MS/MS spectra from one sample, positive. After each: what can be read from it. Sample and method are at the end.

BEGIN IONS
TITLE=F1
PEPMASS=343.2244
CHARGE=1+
343.2247 100 precursor
89.0598 11
133.0861 6
87.0442 5 C4H7O2+
327.2000 4
145.0840 2
264.2687 2
76.0396 2
80.9480 2
163.0755 2 C10H11O2+
131.0701 2 C6H11O3+
144.0806 2
177.1115 2
95.0856 1 C7H11+
265.2720 1
93.0701 1 C7H9+
105.0335 1 C7H5O+
91.0543 1 C7H7+
73.0288 1 C3H5O2+
67.0547 1 C5H7+
109.1010 1 C8H13+
81.0700 1 C6H9+
END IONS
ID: Likely formula C20H32O3 ([M+Na]+, ion C20H32NaO3+). Elutes at 4.7 min.

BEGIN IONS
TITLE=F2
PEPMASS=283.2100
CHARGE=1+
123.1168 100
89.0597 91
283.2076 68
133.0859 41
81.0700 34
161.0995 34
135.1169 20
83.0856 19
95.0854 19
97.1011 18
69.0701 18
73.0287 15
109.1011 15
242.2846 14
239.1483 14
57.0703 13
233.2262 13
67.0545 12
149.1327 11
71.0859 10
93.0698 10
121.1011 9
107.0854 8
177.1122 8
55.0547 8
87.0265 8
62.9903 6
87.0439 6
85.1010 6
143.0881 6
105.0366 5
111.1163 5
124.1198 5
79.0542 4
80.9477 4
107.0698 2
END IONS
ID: Small ions: 149.1327 C11H17+, 135.1169 C10H15+, 123.1168 C9H15+, 121.1011 C9H13+, 111.1163 C8H15+, 109.1011 C8H13+, 107.0854 C8H11+, 97.1011 C7H13+, 95.0854 C7H11+, 93.0698 C7H9+, 85.1010 C6H13+, 83.0856 C6H11+, 81.0700 C6H9+, 73.0287 C3H5O2+, 71.0859 C5H11+, 69.0701 C5H9+, 67.0545 C5H7+, 57.0703 C4H9+, 55.0547 C4H7+. Elutes at 4.7 min.

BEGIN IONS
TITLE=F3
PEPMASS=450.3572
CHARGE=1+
397.3101 100 C27H41O2+ (2 H2O + NH3 lost)
415.3216 16 C27H43O3+ (H2O + NH3 lost)
379.3010 15 C27H39O+ (H9NO3 lost)
398.3132 14
393.2381 13
271.2051 12
450.3589 10 precursor
80.9482 8
81.0703 7 C6H9+
109.1016 6 C8H13+
107.0858 6 C8H11+
145.1018 5 C11H13+
159.1173 3
161.1334 3
147.1168 3
213.1646 3
95.0857 3
131.0856 2
199.1487 2
133.1017 2
369.3214 2
253.1939 2
67.0546 2
255.2125 2
149.1329 2
163.1481 2
187.1485 2
175.1480 2
93.0700 2
303.2323 2
119.0854 2
173.1337 2
79.0544 2
297.2232 2
97.1015 2
105.0700 2
END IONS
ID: Likely formula C27H44O4 ([M+NH4]+, ion C27H48NO4+). Elutes at 4.7 min.
Chance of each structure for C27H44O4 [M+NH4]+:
- 3beta,7alpha-Dihydroxy-5-cholestenoate, CC(CCCC(C)C1CCC2C3C(O)C=C4CC(O)CCC4(C)C3CCC12C)C(=O)O (0.17)
- CC(CCCC(C)C1CCC2C3=CCC4CC(O)CCC4(C)C3CC(O)C21C)C(=O)O (in silico) (0.03)
- something else (0.80)

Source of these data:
Source given for the study: environmental samples
MS platform: Q Exactive
Preparation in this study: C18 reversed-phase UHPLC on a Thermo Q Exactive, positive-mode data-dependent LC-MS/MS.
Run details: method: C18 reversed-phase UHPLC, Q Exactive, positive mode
Project: EMP 500 Metabolomics
Repository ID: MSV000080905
